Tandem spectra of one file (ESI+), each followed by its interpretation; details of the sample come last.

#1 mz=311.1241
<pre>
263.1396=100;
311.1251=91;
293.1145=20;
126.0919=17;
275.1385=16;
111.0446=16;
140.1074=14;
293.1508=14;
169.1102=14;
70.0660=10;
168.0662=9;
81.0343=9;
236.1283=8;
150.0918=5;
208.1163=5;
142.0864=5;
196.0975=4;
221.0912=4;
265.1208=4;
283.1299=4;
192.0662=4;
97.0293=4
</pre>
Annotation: Tentative composition C14H19N2O6+. This spectrum alone may not be enough to confirm it. tR 253 s.

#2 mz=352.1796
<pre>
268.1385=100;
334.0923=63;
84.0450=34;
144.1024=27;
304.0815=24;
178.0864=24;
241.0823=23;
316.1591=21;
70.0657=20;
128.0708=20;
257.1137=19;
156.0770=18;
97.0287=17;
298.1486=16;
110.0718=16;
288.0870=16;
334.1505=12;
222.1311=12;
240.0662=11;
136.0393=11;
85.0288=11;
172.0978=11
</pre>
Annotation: Tentative composition C14H27N2O8+. The selected precursor is its M+1 isotope peak. tR 254 s.

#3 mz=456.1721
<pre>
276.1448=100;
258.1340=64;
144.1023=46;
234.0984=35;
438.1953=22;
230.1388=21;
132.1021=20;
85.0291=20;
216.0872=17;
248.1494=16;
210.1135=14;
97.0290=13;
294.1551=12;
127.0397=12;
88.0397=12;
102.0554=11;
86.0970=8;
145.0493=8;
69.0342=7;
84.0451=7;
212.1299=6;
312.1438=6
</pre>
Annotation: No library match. No formula scored well. Low-mass fragments fit 144.1023 C7H14NO2+, 132.1021 C6H14NO2+, 127.0397 C6H7O3+, 102.0554 C4H8NO2+, 97.0290 C5H5O2+, 88.0397 C3H6NO2+, 86.0970 C5H12N+, 85.0291 C4H5O2+, 84.0451 C4H6NO+, 69.0342 C4H5O+. tR 255 s.

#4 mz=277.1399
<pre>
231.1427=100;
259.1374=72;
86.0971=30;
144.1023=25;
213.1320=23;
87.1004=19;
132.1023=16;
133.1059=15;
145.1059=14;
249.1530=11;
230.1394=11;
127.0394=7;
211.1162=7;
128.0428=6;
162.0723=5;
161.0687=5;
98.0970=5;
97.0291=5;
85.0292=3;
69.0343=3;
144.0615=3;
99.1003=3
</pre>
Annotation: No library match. No formula scored well. Low-mass fragments fit 144.1023 C7H14NO2+, 132.1023 C6H14NO2+, 127.0394 C6H7O3+, 86.0971 C5H12N+. Often a marker: 86.0971 (leucine or isoleucine immonium); isomers are possible. tR 256 s.

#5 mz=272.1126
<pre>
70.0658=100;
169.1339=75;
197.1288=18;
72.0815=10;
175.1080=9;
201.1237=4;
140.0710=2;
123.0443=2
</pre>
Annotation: Tentative composition C12H18NO6+. Possibly formed in the source. tR 255 s.
Peak assignments: 70.0658 C4H8N+; 72.0815 C4H10N+

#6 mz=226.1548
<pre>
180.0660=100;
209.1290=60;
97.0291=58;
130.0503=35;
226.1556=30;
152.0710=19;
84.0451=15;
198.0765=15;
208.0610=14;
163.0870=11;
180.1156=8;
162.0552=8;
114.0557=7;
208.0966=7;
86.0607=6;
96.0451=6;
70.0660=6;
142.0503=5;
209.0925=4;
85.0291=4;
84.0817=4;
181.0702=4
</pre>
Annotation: Tentative composition C11H20N3O2+. This spectrum alone may not be enough to confirm it. tR 256 s.
Peak assignments: 70.0660 C4H8N+; 84.0451 C4H6NO+; 85.0291 C4H5O2+; 86.0607 C4H8NO+; 96.0451 C5H6NO+; 97.0291 C5H5O2+; 114.0557 C5H8NO2+; 152.0710 C8H10NO2+ (loss of C3H10N2); 163.0870 C9H11N2O+ (loss of C2H9NO); 209.1290 C11H17N2O2+ (loss of NH3); 226.1556 C11H20N3O2+ (precursor)

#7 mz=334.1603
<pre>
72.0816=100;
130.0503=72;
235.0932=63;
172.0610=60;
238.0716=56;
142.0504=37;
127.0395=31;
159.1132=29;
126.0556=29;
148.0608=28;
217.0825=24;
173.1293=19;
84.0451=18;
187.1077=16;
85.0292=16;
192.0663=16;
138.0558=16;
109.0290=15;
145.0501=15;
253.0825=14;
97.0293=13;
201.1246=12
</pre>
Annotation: Tentatively Val-Ser-Glu, CC(C)C(N)C(=O)NC(CO)C(=O)NC(CCC(=O)O)C(=O)O or a related isomer (C13H23N3O7, [M+H]+). tR 254 s.
Structure candidates for C13H23N3O7 [M+H]+, most likely first: Val-Ser-Glu, CC(C)C(N)C(=O)NC(CO)C(=O)NC(CCC(=O)O)C(=O)O, p=0.16; none of these, p=0.84
Peak assignments: 72.0816 C4H10N+; 84.0451 C4H6NO+; 85.0292 C4H5O2+; 97.0293 C5H5O2+; 109.0290 C6H5O2+; 126.0556 C6H8NO2+; 127.0395 C6H7O3+; 130.0503 C5H8NO3+; 138.0558 C7H8NO2+; 142.0504 C6H8NO3+; 145.0501 C6H9O4+; 148.0608 C5H10NO4+; 159.1132 C7H15N2O2+; 172.0610 C7H10NO4+; 173.1293 C8H17N2O2+; 187.1077 C8H15N2O3+; 192.0663 C10H10NO3+; 201.1246 C9H17N2O3+; 217.0825 C8H13N2O5+; 235.0932 C8H15N2O6+ (loss of C5H9NO); 238.0716 C11H12NO5+ (loss of C2H12N2O2); 253.0825 C11H13N2O5+ (loss of C2H11NO2)

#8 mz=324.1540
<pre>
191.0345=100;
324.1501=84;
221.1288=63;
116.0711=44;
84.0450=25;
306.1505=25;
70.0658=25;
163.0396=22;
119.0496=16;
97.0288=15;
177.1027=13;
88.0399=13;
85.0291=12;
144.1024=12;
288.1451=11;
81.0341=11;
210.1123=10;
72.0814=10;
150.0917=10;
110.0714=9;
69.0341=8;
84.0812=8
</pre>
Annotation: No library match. No formula scored well. Low-mass fragments fit 150.0917 C9H12NO+, 144.1024 C7H14NO2+, 116.0711 C5H10NO2+, 110.0714 C5H8N3+, 97.0288 C5H5O2+, 88.0399 C3H6NO2+, 85.0291 C4H5O2+, 84.0812 C5H10N+, 84.0450 C4H6NO+, 81.0341 C5H5O+, 72.0814 C4H10N+, 70.0658 C4H8N+, 69.0341 C4H5O+. Often a marker: 84.0450 (glutamate or glutamine fragment), 70.0658 (proline immonium); isomers are possible. tR 255 s.

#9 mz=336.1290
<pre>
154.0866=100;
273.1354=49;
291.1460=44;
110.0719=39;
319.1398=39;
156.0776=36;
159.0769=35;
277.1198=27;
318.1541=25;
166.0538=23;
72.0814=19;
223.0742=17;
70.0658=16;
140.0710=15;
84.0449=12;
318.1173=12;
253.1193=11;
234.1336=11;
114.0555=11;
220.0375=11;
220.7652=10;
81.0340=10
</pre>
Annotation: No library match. No formula scored well. Low-mass fragments fit 159.0769 C6H11N2O3+, 156.0776 C6H10N3O2+, 154.0866 C8H12NO2+, 140.0710 C7H10NO2+, 114.0555 C5H8NO2+, 110.0719 C5H8N3+, 84.0449 C4H6NO+, 81.0340 C5H5O+, 72.0814 C4H10N+, 70.0658 C4H8N+. Often a marker: 110.0719 (histidine immonium), 70.0658 (proline immonium); isomers are possible. tR 256 s.

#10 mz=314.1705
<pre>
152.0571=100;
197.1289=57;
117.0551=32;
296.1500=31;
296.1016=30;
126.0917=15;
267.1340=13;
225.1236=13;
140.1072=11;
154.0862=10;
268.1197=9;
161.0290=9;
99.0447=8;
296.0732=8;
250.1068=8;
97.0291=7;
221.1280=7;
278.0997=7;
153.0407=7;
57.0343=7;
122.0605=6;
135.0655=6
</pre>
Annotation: Tentative composition C14H24N3O5+. This spectrum alone may not be enough to confirm it. tR 254 s.

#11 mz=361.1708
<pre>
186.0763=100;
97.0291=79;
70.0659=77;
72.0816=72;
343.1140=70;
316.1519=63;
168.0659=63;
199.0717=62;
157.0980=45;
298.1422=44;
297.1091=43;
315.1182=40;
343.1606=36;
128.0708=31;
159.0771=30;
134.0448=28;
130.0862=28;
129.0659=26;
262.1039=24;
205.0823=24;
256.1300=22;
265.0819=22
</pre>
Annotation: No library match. Tentative formulas, best first: C14H25N4O7+, score 0.51. The first would be C14H24N4O7 as [M+H]+. If C14H25N4O7+: fragment formulas: 316.1519 C13H22N3O6+, 298.1422 C13H20N3O5+, 297.1091 C13H17N2O6+, 262.1039 C9H16N3O6+, 256.1300 C11H18N3O4+, 205.0823 C7H13N2O5+, 199.0717 C8H11N2O4+, 186.0763 C8H12NO4+, 168.0659 C8H10NO3+, 159.0771 C6H11N2O3+, 157.0980 C7H13N2O2+, 134.0448 C4H8NO4+, 130.0862 C6H12NO2+, 129.0659 C5H9N2O2+, 128.0708 C6H10NO2+, 97.0291 C5H5O2+, 72.0816 C4H10N+, 70.0659 C4H8N+. Neutral losses: CH3NO to 316.1519. tR 255 s.

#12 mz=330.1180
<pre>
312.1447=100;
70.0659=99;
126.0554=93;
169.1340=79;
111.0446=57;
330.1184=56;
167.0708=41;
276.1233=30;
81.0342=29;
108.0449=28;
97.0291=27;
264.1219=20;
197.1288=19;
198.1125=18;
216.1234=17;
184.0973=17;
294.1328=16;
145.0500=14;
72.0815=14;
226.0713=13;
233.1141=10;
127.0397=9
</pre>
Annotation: Tentative composition C14H20NO8+. Possibly formed in the source. tR 254 s.
Peak assignments: 70.0659 C4H8N+; 72.0815 C4H10N+; 81.0342 C5H5O+; 97.0291 C5H5O2+; 108.0449 C6H6NO+; 111.0446 C6H7O2+; 126.0554 C6H8NO2+; 127.0397 C6H7O3+; 145.0500 C6H9O4+; 167.0708 C9H11O3+; 184.0973 C9H14NO3+; 198.1125 C10H16NO3+; 216.1234 C10H18NO4+; 226.0713 C10H12NO5+; 330.1184 C14H20NO8+ (precursor)

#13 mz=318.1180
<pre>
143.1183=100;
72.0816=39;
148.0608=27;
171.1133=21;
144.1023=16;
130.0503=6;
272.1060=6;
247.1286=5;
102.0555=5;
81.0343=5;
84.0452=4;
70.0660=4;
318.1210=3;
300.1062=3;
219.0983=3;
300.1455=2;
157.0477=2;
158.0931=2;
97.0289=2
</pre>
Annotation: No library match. No formula scored well. Low-mass fragments fit 171.1133 C8H15N2O2+, 144.1023 C7H14NO2+, 143.1183 C7H15N2O+, 130.0503 C5H8NO3+, 72.0816 C4H10N+. tR 254 s.

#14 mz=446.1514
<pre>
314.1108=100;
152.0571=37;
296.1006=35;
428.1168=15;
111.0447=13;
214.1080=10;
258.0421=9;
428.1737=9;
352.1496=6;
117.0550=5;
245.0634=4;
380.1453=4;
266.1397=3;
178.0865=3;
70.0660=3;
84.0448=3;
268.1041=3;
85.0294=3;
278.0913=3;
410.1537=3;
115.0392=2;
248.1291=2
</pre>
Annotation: Likely formula C16H23N5O10 ([M+H]+, ion C16H24N5O10+). Class: Purine nucleosides. tR 254 s.
Structure candidates for C16H23N5O10 [M+H]+, most likely first: O=C(CNc1nc2c(ncn2C2OC(CO)C(O)C2O)c(=O)[nH]1)C(O)C(O)C(O)CO (in silico), p=0.11; none of these, p=0.89
Peak assignments: 111.0447 C6H7O2+; 117.0550 C5H9O3+; 152.0571 C5H6N5O+; 214.1080 C10H16NO4+; 296.1006 C11H14N5O5+; 314.1108 C11H16N5O6+

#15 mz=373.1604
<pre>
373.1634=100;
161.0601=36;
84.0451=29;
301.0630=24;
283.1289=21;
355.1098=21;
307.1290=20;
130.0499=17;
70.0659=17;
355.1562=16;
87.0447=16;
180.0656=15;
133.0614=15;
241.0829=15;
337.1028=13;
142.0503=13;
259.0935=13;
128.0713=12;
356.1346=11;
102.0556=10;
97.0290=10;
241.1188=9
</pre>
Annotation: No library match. No formula scored well. Neutral losses: NH3 to 356.1346, C5H8O4 to 241.1188. Low-mass fragments fit 142.0503 C6H8NO3+, 130.0499 C5H8NO3+, 128.0713 C6H10NO2+, 102.0556 C4H8NO2+, 97.0290 C5H5O2+, 87.0447 C4H7O2+, 84.0451 C4H6NO+, 70.0659 C4H8N+. Often a marker: 84.0451 (glutamate or glutamine fragment), 70.0659 (proline immonium); isomers are possible. tR 255 s.

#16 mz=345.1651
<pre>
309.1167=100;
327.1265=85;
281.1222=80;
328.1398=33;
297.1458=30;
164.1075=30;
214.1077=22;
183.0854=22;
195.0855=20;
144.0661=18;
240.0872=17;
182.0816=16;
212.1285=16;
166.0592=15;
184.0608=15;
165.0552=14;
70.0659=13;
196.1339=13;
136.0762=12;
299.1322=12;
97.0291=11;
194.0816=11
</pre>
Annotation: Tentative composition C15H25N2O7+. This ion alone may not settle the call. tR 254 s.

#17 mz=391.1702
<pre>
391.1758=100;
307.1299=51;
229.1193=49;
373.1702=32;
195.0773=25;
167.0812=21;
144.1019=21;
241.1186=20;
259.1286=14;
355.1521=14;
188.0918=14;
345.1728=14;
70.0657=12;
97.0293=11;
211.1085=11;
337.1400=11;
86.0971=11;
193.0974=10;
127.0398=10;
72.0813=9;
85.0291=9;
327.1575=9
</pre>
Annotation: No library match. No formula scored well. Neutral losses: 2 H2O to 355.1521, C5H8O4 to 259.1286, C6H10O5 to 229.1193, C8H13NO5 to 188.0918. Low-mass fragments fit 127.0398 C6H7O3+, 97.0293 C5H5O2+, 86.0971 C5H12N+, 85.0291 C4H5O2+, 72.0813 C4H10N+, 70.0657 C4H8N+. Often a marker: 86.0971 (leucine or isoleucine immonium), 70.0657 (proline immonium); isomers are possible. tR 255 s.

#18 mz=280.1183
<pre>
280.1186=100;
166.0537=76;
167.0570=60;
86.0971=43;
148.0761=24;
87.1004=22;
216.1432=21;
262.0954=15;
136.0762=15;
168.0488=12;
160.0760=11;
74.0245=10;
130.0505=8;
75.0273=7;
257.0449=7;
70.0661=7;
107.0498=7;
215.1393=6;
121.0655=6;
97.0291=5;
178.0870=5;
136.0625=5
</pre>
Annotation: The ion is C14H18NO5+. Possibly formed in the source. tR 253 s.

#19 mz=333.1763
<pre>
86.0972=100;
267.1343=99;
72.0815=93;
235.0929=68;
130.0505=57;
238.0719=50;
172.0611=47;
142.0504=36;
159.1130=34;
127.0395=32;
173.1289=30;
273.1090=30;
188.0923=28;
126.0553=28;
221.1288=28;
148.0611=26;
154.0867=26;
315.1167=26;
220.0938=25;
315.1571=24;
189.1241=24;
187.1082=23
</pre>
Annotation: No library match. Tentative formulas, best first: C13H25N4O6+, score 0.26. Low-mass fragments fit 173.1289 C8H17N2O2+, 172.0611 C7H10NO4+, 154.0867 C8H12NO2+, 148.0611 C5H10NO4+, 142.0504 C6H8NO3+, 130.0505 C5H8NO3+, 127.0395 C6H7O3+, 126.0553 C6H8NO2+, 86.0972 C5H12N+, 72.0815 C4H10N+. Often a marker: 86.0972 (leucine or isoleucine immonium); isomers are possible. tR 255 s.

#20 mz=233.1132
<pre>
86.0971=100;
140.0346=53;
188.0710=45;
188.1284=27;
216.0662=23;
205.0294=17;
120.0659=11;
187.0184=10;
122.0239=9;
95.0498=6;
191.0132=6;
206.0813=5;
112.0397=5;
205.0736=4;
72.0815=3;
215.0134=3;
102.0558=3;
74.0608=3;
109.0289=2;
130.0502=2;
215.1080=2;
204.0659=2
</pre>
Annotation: Likely formula C9H16N2O5 ([M+H]+, ion C9H17N2O5+). Class: Carboxylic acids and derivatives. tR 255 s.
Peak assignments: 86.0971 C5H12N+; 95.0498 C6H7O+; 112.0397 C5H6NO2+; 120.0659 C4H10NO3+; 122.0239 C6H4NO2+; 140.0346 C6H6NO3+ (loss of C3H11NO2)

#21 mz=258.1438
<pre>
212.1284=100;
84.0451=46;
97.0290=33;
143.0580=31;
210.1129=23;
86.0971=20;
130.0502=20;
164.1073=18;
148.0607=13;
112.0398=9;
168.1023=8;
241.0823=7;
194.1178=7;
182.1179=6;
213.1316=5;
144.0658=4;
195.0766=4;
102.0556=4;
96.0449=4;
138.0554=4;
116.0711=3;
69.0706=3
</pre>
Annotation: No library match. Tentative formulas, best first: C11H20N3O4+, score 0.10. Low-mass fragments fit 130.0502 C5H8NO3+, 112.0398 C5H6NO2+, 97.0290 C5H5O2+, 86.0971 C5H12N+, 84.0451 C4H6NO+. Often a marker: 86.0971 (leucine or isoleucine immonium), 84.0451 (glutamate or glutamine fragment); isomers are possible. tR 254 s.

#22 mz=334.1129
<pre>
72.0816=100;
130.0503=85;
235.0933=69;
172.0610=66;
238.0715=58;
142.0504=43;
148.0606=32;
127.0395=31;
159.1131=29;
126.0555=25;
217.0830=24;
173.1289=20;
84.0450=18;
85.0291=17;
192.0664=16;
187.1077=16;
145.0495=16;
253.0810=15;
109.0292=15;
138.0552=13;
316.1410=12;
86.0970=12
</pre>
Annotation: Tentative composition C13H20NO9+. tR 254 s.
Peak assignments: 72.0816 C4H10N+; 84.0450 C4H6NO+; 85.0291 C4H5O2+; 86.0970 C5H12N+; 109.0292 C6H5O2+; 126.0555 C6H8NO2+; 127.0395 C6H7O3+; 130.0503 C5H8NO3+; 138.0552 C7H8NO2+; 142.0504 C6H8NO3+; 145.0495 C6H9O4+; 148.0606 C5H10NO4+; 172.0610 C7H10NO4+; 192.0664 C10H10NO3+; 238.0715 C11H12NO5+ (loss of C2H8O4)

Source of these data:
Source given for the study: cereal vinegar sediment (food)
Mass spectrometer: Q Exactive HF-X
Extract: 80% methanol
Method: positive mode, HSS T3, Q Exactive HF-X
Material: cereal vinegar sediment
Title: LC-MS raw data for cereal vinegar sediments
